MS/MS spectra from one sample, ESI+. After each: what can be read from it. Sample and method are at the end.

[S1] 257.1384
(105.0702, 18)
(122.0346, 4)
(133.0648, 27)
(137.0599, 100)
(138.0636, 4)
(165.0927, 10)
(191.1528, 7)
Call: Likely formula C13H20O5 ([M+H]+, ion C13H21O5+). Likely class: Phenol ethers. This scan alone may not settle the call. (p = 0.89). RT 156 s.
Possible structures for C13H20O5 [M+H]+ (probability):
- 2-[4-(3-Hydroxypropyl)-2-methoxyphenoxy]-1,3-propanediol, COc1cc(CCCO)ccc1OC(CO)CO: 18%
- not listed: 82%
Assigned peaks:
- m/z 105.0702 C8H9+ (C5H12O5 lost)
- m/z 133.0648 C9H9O+ (C4H12O4 lost)
- m/z 137.0599 C8H9O2+ (C5H12O3 lost)

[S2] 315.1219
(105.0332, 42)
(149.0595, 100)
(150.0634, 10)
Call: Tentatively Diethylene glycol dibenzoate, O=C(OCCOCCOC(=O)c1ccccc1)c1ccccc1 (C18H18O5, [M+H]+). (p = 0.56). RT 133 s.
Possible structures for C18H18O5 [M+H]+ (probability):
- Diethylene glycol dibenzoate, O=C(OCCOCCOC(=O)c1ccccc1)c1ccccc1: 56%
- not listed: 44%
Assigned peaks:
- m/z 105.0332 C7H5O+
- m/z 149.0595 C9H9O2+ (C9H10O3 lost)

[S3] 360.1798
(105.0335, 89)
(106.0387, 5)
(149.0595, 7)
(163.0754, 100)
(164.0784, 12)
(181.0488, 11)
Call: Tentatively Di(propylene glycol) dibenzoate, CC(COCC(C)OC(=O)c1ccccc1)OC(=O)c1ccccc1 (C20H22O5, [M+NH4]+). (p = 0.62). RT 103 s.
Possible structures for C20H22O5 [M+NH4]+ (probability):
- Di(propylene glycol) dibenzoate, CC(COCC(C)OC(=O)c1ccccc1)OC(=O)c1ccccc1: 62%
- 2-(2-benzoyloxypropoxy)propyl benzoate, CC(COC(=O)c1ccccc1)OCC(C)OC(=O)c1ccccc1: 14%
- 2-(1-benzoyloxypropan-2-yloxy)propyl benzoate, CC(COC(=O)c1ccccc1)OC(C)COC(=O)c1ccccc1: 6%
- 3-(3-benzoyloxypropoxy)propyl benzoate, O=C(OCCCOCCCOC(=O)c1ccccc1)c1ccccc1: 4%
- not listed: 14%
Assigned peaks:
- m/z 105.0335 C7H5O+
- m/z 149.0595 C9H9O2+
- m/z 163.0754 C10H11O2+ (C10H15NO3 lost)
- m/z 181.0488 C9H9O4+ (C11H17NO lost)

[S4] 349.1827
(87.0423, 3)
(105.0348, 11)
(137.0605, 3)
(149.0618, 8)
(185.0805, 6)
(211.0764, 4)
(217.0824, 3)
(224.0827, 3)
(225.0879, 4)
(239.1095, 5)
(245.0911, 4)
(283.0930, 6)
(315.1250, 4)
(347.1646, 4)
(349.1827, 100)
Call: Tentative composition C14H30NaO8+. Another ion of the same compound would help confirm this. RT 163 s.

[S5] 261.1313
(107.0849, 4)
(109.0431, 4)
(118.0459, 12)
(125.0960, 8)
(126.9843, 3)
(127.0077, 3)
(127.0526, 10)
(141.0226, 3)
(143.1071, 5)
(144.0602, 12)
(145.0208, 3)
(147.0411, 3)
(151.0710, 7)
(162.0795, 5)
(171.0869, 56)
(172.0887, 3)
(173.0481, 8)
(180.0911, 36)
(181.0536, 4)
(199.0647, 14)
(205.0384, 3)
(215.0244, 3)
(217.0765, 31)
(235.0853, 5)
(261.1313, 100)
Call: Small ions: 171.0869 C6H11N4O2+, 107.0849 C8H11+. RT 58 s.

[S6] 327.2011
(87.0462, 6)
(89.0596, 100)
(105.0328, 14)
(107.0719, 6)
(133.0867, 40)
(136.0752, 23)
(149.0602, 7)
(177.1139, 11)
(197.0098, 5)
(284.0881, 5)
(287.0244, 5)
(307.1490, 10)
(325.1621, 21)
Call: [M+H]+ of C14H30O8, probably heptaethylene glycol, OCCOCCOCCOCCOCCOCCOCCO. Likely class: Organooxygen compounds. This scan alone may not settle the call. (p = 0.90). RT 158 s.
Possible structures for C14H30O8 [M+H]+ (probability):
- heptaethylene glycol, OCCOCCOCCOCCOCCOCCOCCO: 90%
- not listed: 10%
Assigned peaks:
- m/z 89.0596 C4H9O2+
- m/z 105.0328 C7H5O+
- m/z 133.0867 C6H13O3+ (C8H18O5 lost)
- m/z 149.0602 C9H9O2+ (C5H22O6 lost)

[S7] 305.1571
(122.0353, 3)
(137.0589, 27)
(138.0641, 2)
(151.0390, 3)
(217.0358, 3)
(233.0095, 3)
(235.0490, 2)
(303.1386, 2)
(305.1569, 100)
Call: [M+Na]+ of C12H26O7, probably Hexaethylene glycol, OCCOCCOCCOCCOCCOCCO. Another ion of the same compound would help confirm this. (p = 0.78). RT 118 s.
Assigned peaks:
- m/z 122.0353 C7H6O2+•
- m/z 137.0589 C8H9O2+ (C4H17NaO5 lost)
- m/z 305.1569 precursor

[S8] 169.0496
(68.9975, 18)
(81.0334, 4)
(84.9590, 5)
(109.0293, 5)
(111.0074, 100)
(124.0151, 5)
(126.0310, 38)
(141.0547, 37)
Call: Tentatively 2,6-Dimethoxyquinone, COC1=CC(=O)C=C(OC)C1=O (C8H8O4, [M+H]+). (p = 0.60). RT 106 s.
Possible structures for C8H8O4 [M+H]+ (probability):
- 2,6-Dimethoxyquinone, COC1=CC(=O)C=C(OC)C1=O: 60%
- 2,5-Dimethoxy-1,4-benzoquinone, COC1=CC(=O)C(OC)=CC1=O: 14%
- 4,5-dimethoxycyclohexa-3,5-diene-1,2-dione, COC1=CC(=O)C(=O)C=C1OC: 5%
- 3,5-dimethoxycyclohexa-3,5-diene-1,2-dione, COC1=CC(=O)C(=O)C(OC)=C1: 4%
- not listed: 17%
Assigned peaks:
- m/z 68.9975 C3HO2+ (C5H8O2 lost)
- m/z 81.0334 C5H5O+ (C3H4O3 lost)
- m/z 109.0293 C6H5O2+ (C2H4O2 lost)
- m/z 111.0074 C5H3O3+ (C3H6O lost)
- m/z 126.0310 C6H6O3+•
- m/z 141.0547 C7H9O3+ (CO lost)

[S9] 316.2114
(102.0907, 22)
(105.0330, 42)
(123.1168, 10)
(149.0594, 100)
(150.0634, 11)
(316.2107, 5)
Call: Likely formula C16H29NO5 ([M+H]+, ion C16H30NO5+). This scan alone may not settle the call. (p = 0.82). RT 142 s.
Possible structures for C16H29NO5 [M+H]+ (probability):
- COC(=O)CCC(=O)OCCN1C(C)(C)CC(O)CC1(C)C: 9%
- CC1(C)CC(OC(=O)CCCC(=O)O)CC(C)(C)N1CCO (in silico): 3%
- not listed: 88%
Assigned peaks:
- m/z 102.0907 C5H12NO+
- m/z 105.0330 C7H5O+
- m/z 123.1168 C9H15+ (C7H15NO5 lost)
- m/z 149.0594 C9H9O2+ (C7H21NO3 lost)
- m/z 316.2107 precursor

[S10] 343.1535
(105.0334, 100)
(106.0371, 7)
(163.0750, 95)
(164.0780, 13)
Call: Tentatively Di(propylene glycol) dibenzoate, CC(COCC(C)OC(=O)c1ccccc1)OC(=O)c1ccccc1 (C20H22O5, [M+H]+). (p = 0.60). RT 115 s.
Possible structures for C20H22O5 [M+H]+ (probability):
- Di(propylene glycol) dibenzoate, CC(COCC(C)OC(=O)c1ccccc1)OC(=O)c1ccccc1: 60%
- 2-(2-benzoyloxypropoxy)propyl benzoate, CC(COC(=O)c1ccccc1)OCC(C)OC(=O)c1ccccc1: 11%
- 3-(3-benzoyloxypropoxy)propyl benzoate, O=C(OCCCOCCCOC(=O)c1ccccc1)c1ccccc1: 10%
- 2-(1-benzoyloxypropan-2-yloxy)propyl benzoate, CC(COC(=O)c1ccccc1)OC(C)COC(=O)c1ccccc1: 9%
- not listed: 10%
Assigned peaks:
- m/z 105.0334 C7H5O+
- m/z 163.0750 C10H11O2+ (C10H12O3 lost)

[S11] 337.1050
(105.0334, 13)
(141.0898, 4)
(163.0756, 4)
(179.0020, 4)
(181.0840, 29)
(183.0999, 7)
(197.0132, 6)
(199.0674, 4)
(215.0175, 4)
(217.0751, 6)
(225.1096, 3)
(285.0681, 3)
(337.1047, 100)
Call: Tentative composition C18H18NaO5+. RT 66 s.

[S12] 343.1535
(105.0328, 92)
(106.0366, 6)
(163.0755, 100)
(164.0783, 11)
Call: Tentatively Di(propylene glycol) dibenzoate, CC(COCC(C)OC(=O)c1ccccc1)OC(=O)c1ccccc1 (C20H22O5, [M+H]+). (p = 0.61). RT 82 s.
Possible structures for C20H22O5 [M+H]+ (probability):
- Di(propylene glycol) dibenzoate, CC(COCC(C)OC(=O)c1ccccc1)OC(=O)c1ccccc1: 61%
- 2-(2-benzoyloxypropoxy)propyl benzoate, CC(COC(=O)c1ccccc1)OCC(C)OC(=O)c1ccccc1: 11%
- 3-(3-benzoyloxypropoxy)propyl benzoate, O=C(OCCCOCCCOC(=O)c1ccccc1)c1ccccc1: 10%
- 2-(1-benzoyloxypropan-2-yloxy)propyl benzoate, CC(COC(=O)c1ccccc1)OC(C)COC(=O)c1ccccc1: 9%
- not listed: 9%
Assigned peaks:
- m/z 105.0328 C7H5O+
- m/z 163.0755 C10H11O2+ (C10H12O3 lost)

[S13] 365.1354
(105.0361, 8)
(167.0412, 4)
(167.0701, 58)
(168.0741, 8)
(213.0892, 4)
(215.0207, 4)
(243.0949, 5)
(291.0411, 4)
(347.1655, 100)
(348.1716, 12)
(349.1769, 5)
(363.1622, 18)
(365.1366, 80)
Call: Tentative composition C20H22NaO5+. Another ion of the same compound would help confirm this. RT 145 s.

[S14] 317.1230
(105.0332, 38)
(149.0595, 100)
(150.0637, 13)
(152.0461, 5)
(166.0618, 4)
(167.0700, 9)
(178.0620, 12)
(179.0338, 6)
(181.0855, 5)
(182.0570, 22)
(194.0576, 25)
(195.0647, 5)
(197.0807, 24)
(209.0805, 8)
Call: Likely formula C14H20O8 ([M+H]+, ion C14H21O8+). This scan alone may not settle the call. (p = 0.78). RT 151 s.
Assigned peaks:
- m/z 105.0332 C7H5O+
- m/z 149.0595 C9H9O2+ (C5H12O6 lost)
- m/z 167.0700 C9H11O3+ (C5H10O5 lost)
- m/z 178.0620 C10H10O3+•
- m/z 181.0855 C10H13O3+ (C4H8O5 lost)
- m/z 182.0570 C9H10O4+•
- m/z 194.0576 C10H10O4+•
- m/z 195.0647 C10H11O4+ (C4H10O4 lost)
- m/z 197.0807 C10H13O4+ (C4H8O4 lost)
- m/z 209.0805 C11H13O4+ (C3H8O4 lost)

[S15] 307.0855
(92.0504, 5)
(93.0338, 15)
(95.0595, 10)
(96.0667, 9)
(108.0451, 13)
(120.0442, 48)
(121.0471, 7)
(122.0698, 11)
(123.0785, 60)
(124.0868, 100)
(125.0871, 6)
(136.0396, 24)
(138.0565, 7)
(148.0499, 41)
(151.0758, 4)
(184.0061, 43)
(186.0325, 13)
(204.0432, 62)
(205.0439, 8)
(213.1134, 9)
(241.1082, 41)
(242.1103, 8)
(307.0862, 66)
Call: [M+H]+ of C13H14N4O3S, probably Cc1cc(C)nc(NS(=O)(=O)c2ccc(NC=O)cc2)n1. Likely class: Benzene and substituted derivatives. (p = 0.72). RT 159 s.
Possible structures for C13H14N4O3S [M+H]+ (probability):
- Cc1cc(C)nc(NS(=O)(=O)c2ccc(NC=O)cc2)n1: 72%
- not listed: 28%
Assigned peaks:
- m/z 92.0504 C6H6N+
- m/z 93.0338 C6H5O+
- m/z 95.0595 C5H7N2+
- m/z 108.0451 C6H6NO+ (C7H9N3O2S lost)
- m/z 120.0442 C7H6NO+ (C6H9N3O2S lost)
- m/z 123.0785 C6H9N3+•
- m/z 124.0868 C6H10N3+ (C7H5NO3S lost)
- m/z 136.0396 C7H6NO2+ (C6H9N3OS lost)
- m/z 148.0499 C7H6N3O+ (C6H9NO2S lost)
- m/z 151.0758 C9H11O2+ (C4H4N4OS lost)
- m/z 184.0061 C7H6NO3S+ (C6H9N3 lost)
- m/z 186.0325 C6H8N3O2S+ (C7H7NO lost)
- m/z 204.0432 C6H10N3O3S+ (C7H5N lost)
- m/z 213.1134 C12H13N4+ (CH2O3S lost)
- m/z 241.1082 C13H13N4O+ (H2O2S lost)
- m/z 307.0862 precursor

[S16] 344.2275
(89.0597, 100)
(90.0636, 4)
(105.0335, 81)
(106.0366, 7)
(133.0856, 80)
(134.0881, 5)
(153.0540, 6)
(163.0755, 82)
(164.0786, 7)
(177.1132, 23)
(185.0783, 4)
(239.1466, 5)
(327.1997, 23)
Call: [M+NH4]+ of C14H30O8, probably heptaethylene glycol, OCCOCCOCCOCCOCCOCCOCCO. Likely class: Organooxygen compounds. (p = 0.88). RT 156 s.
Possible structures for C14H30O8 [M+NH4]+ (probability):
- heptaethylene glycol, OCCOCCOCCOCCOCCOCCOCCO: 88%
- not listed: 12%
Assigned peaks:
- m/z 89.0597 C4H9O2+
- m/z 105.0335 C7H5O+
- m/z 133.0856 C6H13O3+
- m/z 153.0540 C8H9O3+ (C6H25NO5 lost)
- m/z 163.0755 C10H11O2+ (C4H23NO6 lost)
- m/z 177.1132 C8H17O4+ (C6H17NO4 lost)
- m/z 327.1997 C14H31O8+ (NH3 lost)

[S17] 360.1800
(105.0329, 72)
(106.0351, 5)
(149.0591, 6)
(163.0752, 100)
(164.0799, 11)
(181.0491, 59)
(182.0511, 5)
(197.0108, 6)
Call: Tentatively Di(propylene glycol) dibenzoate, CC(COCC(C)OC(=O)c1ccccc1)OC(=O)c1ccccc1 (C20H22O5, [M+NH4]+). Likely class: Benzene and substituted derivatives. (p = 0.60). RT 138 s.
Possible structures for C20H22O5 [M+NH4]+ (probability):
- Di(propylene glycol) dibenzoate, CC(COCC(C)OC(=O)c1ccccc1)OC(=O)c1ccccc1: 60%
- 2-(2-benzoyloxypropoxy)propyl benzoate, CC(COC(=O)c1ccccc1)OCC(C)OC(=O)c1ccccc1: 14%
- 2-(1-benzoyloxypropan-2-yloxy)propyl benzoate, CC(COC(=O)c1ccccc1)OC(C)COC(=O)c1ccccc1: 6%
- 3-(3-benzoyloxypropoxy)propyl benzoate, O=C(OCCCOCCCOC(=O)c1ccccc1)c1ccccc1: 4%
- not listed: 16%
Assigned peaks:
- m/z 105.0329 C7H5O+
- m/z 149.0591 C9H9O2+
- m/z 163.0752 C10H11O2+ (C10H15NO3 lost)
- m/z 181.0491 C9H9O4+ (C11H17NO lost)

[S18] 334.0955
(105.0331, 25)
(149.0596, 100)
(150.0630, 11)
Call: Candidate ion formulas, none certain: C15H17N3O4P+ (score 0.11, explains 96%). RT 120 s.

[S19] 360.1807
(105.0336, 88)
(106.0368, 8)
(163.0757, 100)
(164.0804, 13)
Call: Tentatively Di(propylene glycol) dibenzoate, CC(COCC(C)OC(=O)c1ccccc1)OC(=O)c1ccccc1 (C20H22O5, [M+NH4]+). (p = 0.63). RT 71 s.
Possible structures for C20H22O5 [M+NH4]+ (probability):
- Di(propylene glycol) dibenzoate, CC(COCC(C)OC(=O)c1ccccc1)OC(=O)c1ccccc1: 63%
- 2-(2-benzoyloxypropoxy)propyl benzoate, CC(COC(=O)c1ccccc1)OCC(C)OC(=O)c1ccccc1: 14%
- 2-(1-benzoyloxypropan-2-yloxy)propyl benzoate, CC(COC(=O)c1ccccc1)OC(C)COC(=O)c1ccccc1: 6%
- 3-(3-benzoyloxypropoxy)propyl benzoate, O=C(OCCCOCCCOC(=O)c1ccccc1)c1ccccc1: 4%
- not listed: 13%
Assigned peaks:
- m/z 105.0336 C7H5O+
- m/z 163.0757 C10H11O2+ (C10H15NO3 lost)

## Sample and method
Source: Homo sapiens
Acquired on: maXis
Preparation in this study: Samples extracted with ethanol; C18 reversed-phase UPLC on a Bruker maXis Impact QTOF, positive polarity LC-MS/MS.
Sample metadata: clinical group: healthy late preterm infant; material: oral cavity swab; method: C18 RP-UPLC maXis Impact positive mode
